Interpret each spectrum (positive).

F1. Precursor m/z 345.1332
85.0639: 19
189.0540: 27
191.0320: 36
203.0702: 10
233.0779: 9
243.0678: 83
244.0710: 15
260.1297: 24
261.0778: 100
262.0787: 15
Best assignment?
Composition C19H21O6+; not identified further. This scan alone may not settle the call. tR 4.9 min.

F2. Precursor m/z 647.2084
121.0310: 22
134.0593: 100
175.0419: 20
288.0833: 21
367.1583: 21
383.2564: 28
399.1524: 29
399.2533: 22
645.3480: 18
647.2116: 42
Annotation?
Formula: undetermined. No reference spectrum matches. tR 4.9 min.

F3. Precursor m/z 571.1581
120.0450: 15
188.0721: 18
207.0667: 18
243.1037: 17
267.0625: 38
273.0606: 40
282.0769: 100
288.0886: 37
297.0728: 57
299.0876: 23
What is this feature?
Composition C30H28NaO10+; not identified further. Another ion of the same compound would help confirm this. tR 4.3 min.

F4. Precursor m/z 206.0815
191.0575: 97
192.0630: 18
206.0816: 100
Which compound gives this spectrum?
Ion formula probably C11H12NO3+. This scan alone may not settle the call. tR 4.7 min.
Fragment ions: 191.0575 C10H9NO3+• | 206.0816 C11H12NO3+ (precursor)

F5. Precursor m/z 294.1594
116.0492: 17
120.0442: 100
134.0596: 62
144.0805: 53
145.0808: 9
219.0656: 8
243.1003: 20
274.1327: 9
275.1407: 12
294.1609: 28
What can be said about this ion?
Ion formula probably C18H20N3O+. This scan alone may not settle the call. tR 4.3 min.
Fragment ions: 116.0492 C8H6N+ loss of C10H14N2O | 120.0442 C7H6NO+ loss of C11H14N2 | 134.0596 C8H8NO+ loss of C10H12N2 | 144.0805 C10H10N+ loss of C8H10N2O | 294.1609 C18H20N3O+ (precursor)

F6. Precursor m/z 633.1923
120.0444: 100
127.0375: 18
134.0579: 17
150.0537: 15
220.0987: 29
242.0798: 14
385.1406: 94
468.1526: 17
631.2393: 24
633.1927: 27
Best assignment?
Formula: undetermined. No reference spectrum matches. tR 4.2 min.

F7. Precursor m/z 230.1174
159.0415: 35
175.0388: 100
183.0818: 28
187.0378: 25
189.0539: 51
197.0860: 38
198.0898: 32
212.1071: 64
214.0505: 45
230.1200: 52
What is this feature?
Ion formula probably C14H16NO2+. The call may need more than this one scan. Some main peaks are unassigned, so the spectrum may be mixed. tR 4.9 min.

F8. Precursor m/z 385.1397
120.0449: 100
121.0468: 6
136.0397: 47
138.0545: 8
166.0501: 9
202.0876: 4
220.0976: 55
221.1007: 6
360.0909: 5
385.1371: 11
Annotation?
Likely formula C20H20N2O6 ([M+H]+, ion C20H21N2O6+). tR 4.6 min.
Fragment ions: 120.0449 C7H6NO+ | 136.0397 C7H6NO2+ | 138.0545 C7H8NO2+ | 166.0501 C8H8NO3+ | 220.0976 C12H14NO3+ loss of C8H7NO3 | 385.1371 C20H21N2O6+ (precursor)

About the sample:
Source: Citrus sinensis
Instrument: maXis 4G
Preparation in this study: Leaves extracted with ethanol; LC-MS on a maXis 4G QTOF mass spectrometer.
Extract: ethanol
Material: leaf
Method: maXis 4G LC-MS
Dataset: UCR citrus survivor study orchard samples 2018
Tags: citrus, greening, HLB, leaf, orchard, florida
